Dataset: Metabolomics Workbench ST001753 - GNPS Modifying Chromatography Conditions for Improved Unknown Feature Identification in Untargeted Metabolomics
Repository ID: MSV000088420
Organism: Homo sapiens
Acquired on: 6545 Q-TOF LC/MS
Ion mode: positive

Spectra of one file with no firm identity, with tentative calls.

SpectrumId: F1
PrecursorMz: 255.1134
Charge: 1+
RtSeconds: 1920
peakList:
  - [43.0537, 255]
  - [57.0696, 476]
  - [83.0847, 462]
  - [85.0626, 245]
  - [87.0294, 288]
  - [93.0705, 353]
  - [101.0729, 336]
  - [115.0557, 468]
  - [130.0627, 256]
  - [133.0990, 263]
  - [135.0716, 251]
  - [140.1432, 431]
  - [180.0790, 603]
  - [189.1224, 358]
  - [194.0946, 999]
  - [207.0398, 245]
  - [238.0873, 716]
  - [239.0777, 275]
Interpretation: Losses from the precursor: NH3 to 238.0873. By mass alone: 93.0705 C7H9+, 83.0847 C6H11+, 57.0696 C4H9+.

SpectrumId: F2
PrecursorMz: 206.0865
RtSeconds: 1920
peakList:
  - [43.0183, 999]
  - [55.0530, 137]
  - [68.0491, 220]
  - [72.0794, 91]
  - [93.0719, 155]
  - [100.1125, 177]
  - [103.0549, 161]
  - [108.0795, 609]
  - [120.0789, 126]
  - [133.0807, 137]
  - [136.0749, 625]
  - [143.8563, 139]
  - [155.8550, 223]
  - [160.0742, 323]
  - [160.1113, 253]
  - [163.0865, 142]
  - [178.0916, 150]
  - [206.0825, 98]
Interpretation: Losses from the precursor: CO to 178.0916. By mass alone: 160.1113 C11H14N+, 100.1125 C6H14N+, 43.0183 C2H3O+.

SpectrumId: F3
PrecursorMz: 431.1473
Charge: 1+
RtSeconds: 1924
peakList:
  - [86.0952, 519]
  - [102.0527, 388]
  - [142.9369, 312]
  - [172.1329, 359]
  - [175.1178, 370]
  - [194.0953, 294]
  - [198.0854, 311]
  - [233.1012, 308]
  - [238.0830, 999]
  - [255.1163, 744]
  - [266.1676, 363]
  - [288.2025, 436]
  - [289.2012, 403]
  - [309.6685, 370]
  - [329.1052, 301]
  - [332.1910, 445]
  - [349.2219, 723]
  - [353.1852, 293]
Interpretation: Losses from the precursor: C6H8O6 to 255.1163.

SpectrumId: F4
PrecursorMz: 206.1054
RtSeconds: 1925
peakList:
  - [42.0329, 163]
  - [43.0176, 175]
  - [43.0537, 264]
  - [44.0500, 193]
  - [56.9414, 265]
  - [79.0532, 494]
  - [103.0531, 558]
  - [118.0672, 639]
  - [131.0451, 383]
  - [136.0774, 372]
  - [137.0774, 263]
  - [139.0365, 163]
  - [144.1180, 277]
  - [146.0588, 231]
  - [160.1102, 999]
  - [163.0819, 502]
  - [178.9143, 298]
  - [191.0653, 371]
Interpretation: By mass alone: 44.0500 C2H6N+, 43.0537 C3H7+, 43.0176 C2H3O+.

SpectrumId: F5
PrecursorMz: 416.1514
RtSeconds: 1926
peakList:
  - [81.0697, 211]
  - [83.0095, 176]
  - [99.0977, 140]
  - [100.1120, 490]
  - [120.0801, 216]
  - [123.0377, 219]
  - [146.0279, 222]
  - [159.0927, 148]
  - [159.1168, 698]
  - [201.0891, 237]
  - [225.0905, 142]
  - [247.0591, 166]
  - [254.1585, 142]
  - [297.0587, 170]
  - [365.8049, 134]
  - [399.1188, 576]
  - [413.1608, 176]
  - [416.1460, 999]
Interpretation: By mass alone: 159.1168 C12H15+, 120.0801 C8H10N+, 100.1120 C6H14N+. Commonly read as 120.0801 (phenylalanine immonium), though other structures fit.

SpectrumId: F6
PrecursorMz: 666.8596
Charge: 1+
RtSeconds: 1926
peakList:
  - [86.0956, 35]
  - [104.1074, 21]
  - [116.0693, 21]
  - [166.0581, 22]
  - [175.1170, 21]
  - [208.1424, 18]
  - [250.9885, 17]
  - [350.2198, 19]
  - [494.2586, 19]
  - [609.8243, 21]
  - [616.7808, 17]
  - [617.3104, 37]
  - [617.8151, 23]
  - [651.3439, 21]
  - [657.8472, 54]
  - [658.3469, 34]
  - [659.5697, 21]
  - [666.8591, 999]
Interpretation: By mass alone: 104.1074 C5H14NO+, 86.0956 C5H12N+. Commonly read as 104.1074 (choline), 86.0956 (leucine or isoleucine immonium), though other structures fit.

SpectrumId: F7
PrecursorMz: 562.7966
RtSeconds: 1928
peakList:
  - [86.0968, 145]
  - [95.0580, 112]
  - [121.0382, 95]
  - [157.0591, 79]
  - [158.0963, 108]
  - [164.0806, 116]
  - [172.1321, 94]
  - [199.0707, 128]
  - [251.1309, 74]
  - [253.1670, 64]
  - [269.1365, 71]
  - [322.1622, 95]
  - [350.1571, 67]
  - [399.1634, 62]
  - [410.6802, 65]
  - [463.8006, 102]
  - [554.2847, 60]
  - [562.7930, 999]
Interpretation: By mass alone: 158.0963 C11H12N+, 86.0968 C5H12N+. Commonly read as 86.0968 (leucine or isoleucine immonium), though other structures fit.

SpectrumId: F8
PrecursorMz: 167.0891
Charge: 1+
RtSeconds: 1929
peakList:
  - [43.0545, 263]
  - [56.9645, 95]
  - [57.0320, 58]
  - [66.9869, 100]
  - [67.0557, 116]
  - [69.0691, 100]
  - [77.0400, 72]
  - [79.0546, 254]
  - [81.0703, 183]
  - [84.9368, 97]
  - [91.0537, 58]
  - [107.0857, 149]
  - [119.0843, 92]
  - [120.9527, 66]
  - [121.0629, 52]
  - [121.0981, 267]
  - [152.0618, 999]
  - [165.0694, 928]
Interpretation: By mass alone: 81.0703 C6H9+, 79.0546 C6H7+, 43.0545 C3H7+.
